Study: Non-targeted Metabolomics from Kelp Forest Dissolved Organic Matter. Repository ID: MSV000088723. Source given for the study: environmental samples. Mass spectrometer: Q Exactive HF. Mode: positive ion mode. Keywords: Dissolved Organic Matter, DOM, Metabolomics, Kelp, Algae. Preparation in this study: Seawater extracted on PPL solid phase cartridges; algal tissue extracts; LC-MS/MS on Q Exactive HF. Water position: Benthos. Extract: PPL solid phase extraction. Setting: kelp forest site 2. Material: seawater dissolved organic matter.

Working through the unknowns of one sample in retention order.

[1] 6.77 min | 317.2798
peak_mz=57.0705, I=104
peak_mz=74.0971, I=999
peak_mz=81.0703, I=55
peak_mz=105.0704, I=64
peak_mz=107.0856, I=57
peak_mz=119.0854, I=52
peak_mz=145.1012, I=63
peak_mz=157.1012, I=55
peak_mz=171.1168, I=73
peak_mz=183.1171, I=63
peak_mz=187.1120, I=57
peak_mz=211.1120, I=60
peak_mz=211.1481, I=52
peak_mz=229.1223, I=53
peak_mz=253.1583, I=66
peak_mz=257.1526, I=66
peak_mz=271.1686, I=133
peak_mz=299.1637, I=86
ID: Fragments with one fitting formula: 107.0856 C8H11+, 105.0704 C8H9+, 81.0703 C6H9+, 74.0971 C4H12N+. Candidate ion formulas, none certain: C17H37N2O3+ (46% of fragment height). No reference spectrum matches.

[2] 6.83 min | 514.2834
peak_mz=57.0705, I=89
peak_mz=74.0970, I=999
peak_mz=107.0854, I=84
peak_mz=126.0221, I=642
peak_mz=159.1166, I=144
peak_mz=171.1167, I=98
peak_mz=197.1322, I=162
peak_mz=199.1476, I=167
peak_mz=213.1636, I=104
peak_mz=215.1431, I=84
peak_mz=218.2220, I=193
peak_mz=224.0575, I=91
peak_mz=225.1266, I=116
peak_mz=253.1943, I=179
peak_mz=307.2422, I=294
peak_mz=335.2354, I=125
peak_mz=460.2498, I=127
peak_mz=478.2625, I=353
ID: Precursor loses 2 H2O to 478.2625. Ion C26H44NO7S+, likely [M+H]+ of C26H43NO7S; structure open. Likely class: Steroids and steroid derivatives. Estimated probability 0.84.

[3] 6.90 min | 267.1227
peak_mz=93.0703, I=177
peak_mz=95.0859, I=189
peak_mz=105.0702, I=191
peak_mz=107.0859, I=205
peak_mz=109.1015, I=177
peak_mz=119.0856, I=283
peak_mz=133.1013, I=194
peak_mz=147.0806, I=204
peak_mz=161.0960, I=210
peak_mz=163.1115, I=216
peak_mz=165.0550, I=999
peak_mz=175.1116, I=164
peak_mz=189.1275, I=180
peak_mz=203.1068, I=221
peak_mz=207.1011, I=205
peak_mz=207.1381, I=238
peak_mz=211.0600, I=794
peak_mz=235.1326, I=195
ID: Precursor loses C4H8 to 211.0600, C2H4O2 to 207.1011, CH2O2 + H2O to 203.1068, C6H10O5 to 105.0702. Ion C14H19O5+, likely [M+H]+ of C14H18O5; structure open. Estimated probability 0.84.

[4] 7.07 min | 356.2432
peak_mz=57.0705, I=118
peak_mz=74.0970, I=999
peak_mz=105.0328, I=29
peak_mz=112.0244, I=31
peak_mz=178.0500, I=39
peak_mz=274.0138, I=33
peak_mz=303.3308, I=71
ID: Ion formula probably C19H34NO5+. Estimated probability 0.58.

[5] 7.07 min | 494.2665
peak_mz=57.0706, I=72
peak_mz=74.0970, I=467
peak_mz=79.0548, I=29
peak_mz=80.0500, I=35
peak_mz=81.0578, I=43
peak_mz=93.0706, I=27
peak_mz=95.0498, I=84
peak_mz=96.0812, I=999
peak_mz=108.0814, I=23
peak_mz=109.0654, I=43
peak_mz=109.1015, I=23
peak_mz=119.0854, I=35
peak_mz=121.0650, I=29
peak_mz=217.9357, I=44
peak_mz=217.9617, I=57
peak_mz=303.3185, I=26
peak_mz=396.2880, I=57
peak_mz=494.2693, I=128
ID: Fragments with one fitting formula: 96.0812 C6H10N+, 95.0498 C6H7O+, 74.0970 C4H12N+. Candidate ion formulas, none certain: C26H41NO6P+ (80% of fragment height). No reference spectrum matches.

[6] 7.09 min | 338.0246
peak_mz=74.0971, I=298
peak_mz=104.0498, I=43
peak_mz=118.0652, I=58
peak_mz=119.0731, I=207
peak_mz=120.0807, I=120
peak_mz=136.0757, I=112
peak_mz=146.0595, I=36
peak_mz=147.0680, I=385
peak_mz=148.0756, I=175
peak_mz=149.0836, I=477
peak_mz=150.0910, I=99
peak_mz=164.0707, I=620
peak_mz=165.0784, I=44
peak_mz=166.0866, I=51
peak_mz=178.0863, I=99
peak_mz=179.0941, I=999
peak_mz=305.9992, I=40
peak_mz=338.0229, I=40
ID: Fragments with one fitting formula: 136.0757 C8H10NO+, 120.0807 C8H10N+, 118.0652 C8H8N+, 74.0971 C4H12N+. No formula scored well. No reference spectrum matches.

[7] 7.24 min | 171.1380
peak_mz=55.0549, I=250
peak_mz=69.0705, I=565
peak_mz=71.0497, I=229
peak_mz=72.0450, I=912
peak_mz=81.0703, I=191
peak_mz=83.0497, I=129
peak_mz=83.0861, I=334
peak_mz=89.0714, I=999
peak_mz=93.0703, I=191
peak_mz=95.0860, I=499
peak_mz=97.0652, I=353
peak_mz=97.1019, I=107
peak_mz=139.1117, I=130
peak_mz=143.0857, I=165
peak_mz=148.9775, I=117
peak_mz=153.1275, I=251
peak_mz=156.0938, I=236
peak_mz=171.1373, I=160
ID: Precursor loses H2O to 153.1275, CH4O to 139.1117. Ion C10H19O2+, likely [M+H]+ of C10H18O2; structure open. Estimated probability 0.90.

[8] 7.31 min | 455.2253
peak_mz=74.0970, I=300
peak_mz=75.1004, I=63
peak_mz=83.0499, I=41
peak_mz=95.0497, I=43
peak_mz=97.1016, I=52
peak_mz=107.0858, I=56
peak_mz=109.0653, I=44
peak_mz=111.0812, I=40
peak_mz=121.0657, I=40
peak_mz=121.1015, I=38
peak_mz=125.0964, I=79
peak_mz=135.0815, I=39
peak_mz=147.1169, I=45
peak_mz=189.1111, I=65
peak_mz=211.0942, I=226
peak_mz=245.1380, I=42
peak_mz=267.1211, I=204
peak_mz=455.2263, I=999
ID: Fragments with one fitting formula: 147.1169 C11H15+, 125.0964 C8H13O+, 107.0858 C8H11+, 97.1016 C7H13+, 74.0970 C4H12N+. No formula scored well. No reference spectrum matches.

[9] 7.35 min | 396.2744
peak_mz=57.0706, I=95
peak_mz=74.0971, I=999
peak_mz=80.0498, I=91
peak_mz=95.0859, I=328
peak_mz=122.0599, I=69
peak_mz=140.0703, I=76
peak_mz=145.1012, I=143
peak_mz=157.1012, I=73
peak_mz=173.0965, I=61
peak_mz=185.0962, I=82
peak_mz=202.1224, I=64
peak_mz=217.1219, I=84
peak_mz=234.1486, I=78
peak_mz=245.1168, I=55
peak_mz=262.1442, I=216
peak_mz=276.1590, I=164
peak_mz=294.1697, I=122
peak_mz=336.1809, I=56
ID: Ion formula probably C22H38NO5+. Estimated probability 0.87.

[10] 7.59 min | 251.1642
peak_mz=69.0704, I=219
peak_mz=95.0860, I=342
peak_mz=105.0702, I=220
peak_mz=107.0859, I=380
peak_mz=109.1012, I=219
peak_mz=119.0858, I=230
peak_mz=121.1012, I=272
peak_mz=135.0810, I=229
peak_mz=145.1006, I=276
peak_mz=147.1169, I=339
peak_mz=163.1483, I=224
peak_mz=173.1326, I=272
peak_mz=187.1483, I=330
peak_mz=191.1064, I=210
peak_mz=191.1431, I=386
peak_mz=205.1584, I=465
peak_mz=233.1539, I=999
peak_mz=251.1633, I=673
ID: Precursor loses H2O to 233.1539, CH2O2 to 205.1584, C2H4O2 to 191.1431, CH2O2 + H2O to 187.1483. Ion C15H23O3+, likely [M+H]+ of C15H22O3; structure open. Estimated probability 0.88.

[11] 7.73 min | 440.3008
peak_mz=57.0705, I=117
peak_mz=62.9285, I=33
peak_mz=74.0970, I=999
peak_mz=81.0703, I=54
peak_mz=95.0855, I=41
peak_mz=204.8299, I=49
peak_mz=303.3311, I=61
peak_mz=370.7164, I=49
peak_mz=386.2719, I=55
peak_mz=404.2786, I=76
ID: Ion formula probably C24H42NO6+. Estimated probability 0.57.

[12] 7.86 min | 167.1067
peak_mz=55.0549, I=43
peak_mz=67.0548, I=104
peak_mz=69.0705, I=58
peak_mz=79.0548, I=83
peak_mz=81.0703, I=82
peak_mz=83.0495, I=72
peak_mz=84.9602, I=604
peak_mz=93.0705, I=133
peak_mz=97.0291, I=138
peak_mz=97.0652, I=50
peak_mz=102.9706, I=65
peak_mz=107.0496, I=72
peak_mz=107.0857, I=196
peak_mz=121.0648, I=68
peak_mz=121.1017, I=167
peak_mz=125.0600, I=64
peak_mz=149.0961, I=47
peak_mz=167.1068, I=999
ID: Precursor loses C3H6 to 125.0600, CH2O2 to 121.1017, C2H6O to 121.0648, C2H4O2 to 107.0857. Main product ions: 121.1017 C9H13+, 107.0857 C8H11+, 97.0291 C5H5O2+, 93.0705 C7H9+, 79.0548 C6H7+, 67.0548 C5H7+. The ion is C10H15O2+. Estimated probability 1.00.

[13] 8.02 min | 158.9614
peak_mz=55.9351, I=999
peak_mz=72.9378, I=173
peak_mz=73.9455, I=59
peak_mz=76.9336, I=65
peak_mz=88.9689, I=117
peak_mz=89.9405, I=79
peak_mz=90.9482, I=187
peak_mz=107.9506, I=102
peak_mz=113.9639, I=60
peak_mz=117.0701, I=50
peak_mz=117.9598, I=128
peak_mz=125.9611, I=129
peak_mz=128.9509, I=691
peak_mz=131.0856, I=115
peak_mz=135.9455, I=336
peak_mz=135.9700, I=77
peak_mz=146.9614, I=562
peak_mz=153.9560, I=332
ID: Reads as inorganic or metal-containing ion. Estimated probability 0.80.

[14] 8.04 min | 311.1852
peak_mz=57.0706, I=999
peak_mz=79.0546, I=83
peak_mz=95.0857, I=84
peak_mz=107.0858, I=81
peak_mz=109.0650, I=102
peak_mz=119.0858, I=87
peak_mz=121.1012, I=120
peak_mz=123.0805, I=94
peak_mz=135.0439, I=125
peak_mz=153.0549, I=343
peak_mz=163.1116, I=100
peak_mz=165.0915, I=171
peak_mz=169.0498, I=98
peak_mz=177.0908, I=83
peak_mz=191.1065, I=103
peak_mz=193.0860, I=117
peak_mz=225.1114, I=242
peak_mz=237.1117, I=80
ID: Main product ions: 165.0915 C10H13O2+, 153.0549 C8H9O3+, 57.0706 C4H9+. Ion C17H27O5+, likely [M+H]+ of C17H26O5; structure open. Estimated probability 0.81.

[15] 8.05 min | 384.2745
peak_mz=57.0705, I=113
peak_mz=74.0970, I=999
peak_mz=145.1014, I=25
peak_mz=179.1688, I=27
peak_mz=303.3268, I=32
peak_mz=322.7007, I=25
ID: Ion formula probably C21H38NO5+. Estimated probability 0.81.

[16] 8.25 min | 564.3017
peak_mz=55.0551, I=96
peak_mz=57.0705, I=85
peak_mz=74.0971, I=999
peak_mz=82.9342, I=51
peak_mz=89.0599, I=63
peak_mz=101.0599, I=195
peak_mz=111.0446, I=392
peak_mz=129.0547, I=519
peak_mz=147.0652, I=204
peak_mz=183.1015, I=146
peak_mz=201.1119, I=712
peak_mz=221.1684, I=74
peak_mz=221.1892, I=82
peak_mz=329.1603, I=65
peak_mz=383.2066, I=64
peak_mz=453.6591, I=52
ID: Ion formula probably C26H46NO12+. Estimated probability 0.50.

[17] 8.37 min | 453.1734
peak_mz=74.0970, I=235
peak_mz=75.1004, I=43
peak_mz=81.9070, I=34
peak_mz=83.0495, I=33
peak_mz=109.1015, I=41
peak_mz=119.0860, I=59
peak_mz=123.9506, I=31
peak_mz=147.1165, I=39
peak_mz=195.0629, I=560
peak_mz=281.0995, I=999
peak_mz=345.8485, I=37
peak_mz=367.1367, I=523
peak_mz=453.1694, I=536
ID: Fragments with one fitting formula: 119.0860 C9H11+, 74.0970 C4H12N+. No formula scored well. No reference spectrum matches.

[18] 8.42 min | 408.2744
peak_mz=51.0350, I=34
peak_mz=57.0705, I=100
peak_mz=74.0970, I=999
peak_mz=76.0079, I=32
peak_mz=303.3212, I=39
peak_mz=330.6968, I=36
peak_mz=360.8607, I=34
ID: Fragments with one fitting formula: 74.0970 C4H12N+. Candidate ion formulas, none certain: C23H38NO5+ (44% of fragment height). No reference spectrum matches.

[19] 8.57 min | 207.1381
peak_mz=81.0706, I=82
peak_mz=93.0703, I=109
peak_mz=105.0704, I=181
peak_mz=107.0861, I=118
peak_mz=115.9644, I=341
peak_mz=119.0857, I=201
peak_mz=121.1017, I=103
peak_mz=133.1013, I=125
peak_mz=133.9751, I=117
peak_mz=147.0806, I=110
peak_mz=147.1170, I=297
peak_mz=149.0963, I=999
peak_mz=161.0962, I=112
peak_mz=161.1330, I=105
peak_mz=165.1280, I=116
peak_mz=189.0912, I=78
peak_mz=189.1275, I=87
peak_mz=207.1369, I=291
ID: Precursor loses C2H2O to 165.1280, CH2O2 to 161.1330, C2H6O to 161.0962, C2H4O2 to 147.1170. Ion C13H19O2+, likely [M+H]+ of C13H18O2; structure open. Estimated probability 0.77.
Structure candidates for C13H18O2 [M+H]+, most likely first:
4-Oxo-b-ionone, CC(=O)C=CC1=C(C)C(=O)CCC1(C)C (7%)
CC1=CCC2(O1)C(C)=CC(=O)CC2(C)C (6%)
3,5,5-trimethyl-4-[(E)-3-oxobut-1-enyl]cyclohex-3-en-1-one, CC(=O)C=CC1=C(C)CC(=O)CC1(C)C (5%)
something else (82%)

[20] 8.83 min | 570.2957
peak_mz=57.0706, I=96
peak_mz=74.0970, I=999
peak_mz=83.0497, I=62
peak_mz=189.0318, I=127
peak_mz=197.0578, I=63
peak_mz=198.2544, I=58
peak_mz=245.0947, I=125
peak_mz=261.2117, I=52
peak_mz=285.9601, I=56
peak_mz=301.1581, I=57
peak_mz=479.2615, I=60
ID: Fragments with one fitting formula: 83.0497 C5H7O+, 74.0970 C4H12N+. No formula scored well. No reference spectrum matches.

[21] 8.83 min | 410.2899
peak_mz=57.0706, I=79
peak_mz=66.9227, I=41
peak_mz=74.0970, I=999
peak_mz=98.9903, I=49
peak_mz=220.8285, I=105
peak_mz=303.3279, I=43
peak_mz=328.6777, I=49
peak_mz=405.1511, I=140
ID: Ion formula probably C23H40NO5+. This spectrum alone may not be enough to confirm it. Estimated probability 0.64.

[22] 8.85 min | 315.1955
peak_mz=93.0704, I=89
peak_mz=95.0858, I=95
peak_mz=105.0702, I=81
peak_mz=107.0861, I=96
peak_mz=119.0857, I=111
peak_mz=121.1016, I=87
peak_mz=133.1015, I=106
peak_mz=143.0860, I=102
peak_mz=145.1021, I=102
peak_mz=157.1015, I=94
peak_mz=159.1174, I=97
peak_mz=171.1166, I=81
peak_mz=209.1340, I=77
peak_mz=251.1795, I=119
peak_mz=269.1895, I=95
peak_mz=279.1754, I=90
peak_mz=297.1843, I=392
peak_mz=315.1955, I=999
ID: Precursor loses 2 H2O to 279.1754, CH2O2 to 269.1895, CH2O2 + H2O to 251.1795. The ion is C20H27O3+. Estimated probability 1.00.

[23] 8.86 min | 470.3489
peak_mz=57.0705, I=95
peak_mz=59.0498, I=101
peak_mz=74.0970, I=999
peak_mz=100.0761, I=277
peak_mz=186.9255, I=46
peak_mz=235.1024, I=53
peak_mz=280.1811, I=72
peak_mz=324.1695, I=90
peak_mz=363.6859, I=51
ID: Fragments with one fitting formula: 100.0761 C5H10NO+, 74.0970 C4H12N+, 57.0705 C4H9+. Candidate ion formulas, none certain: C26H48NO6+ (54% of fragment height). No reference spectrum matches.

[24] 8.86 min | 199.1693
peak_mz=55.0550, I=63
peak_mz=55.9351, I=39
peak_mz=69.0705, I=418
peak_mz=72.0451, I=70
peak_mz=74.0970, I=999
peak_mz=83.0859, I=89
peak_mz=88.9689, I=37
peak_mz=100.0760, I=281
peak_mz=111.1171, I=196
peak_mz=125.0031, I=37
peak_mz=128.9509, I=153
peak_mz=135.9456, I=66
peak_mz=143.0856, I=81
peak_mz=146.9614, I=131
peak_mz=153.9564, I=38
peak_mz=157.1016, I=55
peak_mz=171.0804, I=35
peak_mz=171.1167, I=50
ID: The ion is C12H23O2+. Some main peaks are unassigned, so the spectrum may be mixed.

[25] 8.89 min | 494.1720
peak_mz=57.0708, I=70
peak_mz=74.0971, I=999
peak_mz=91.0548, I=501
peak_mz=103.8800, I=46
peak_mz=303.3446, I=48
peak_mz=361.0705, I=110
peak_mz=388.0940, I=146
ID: Fragments with one fitting formula: 91.0548 C7H7+, 74.0971 C4H12N+. Candidate ion formulas, none certain: C30H28N3S2+ (78% of fragment height). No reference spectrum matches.
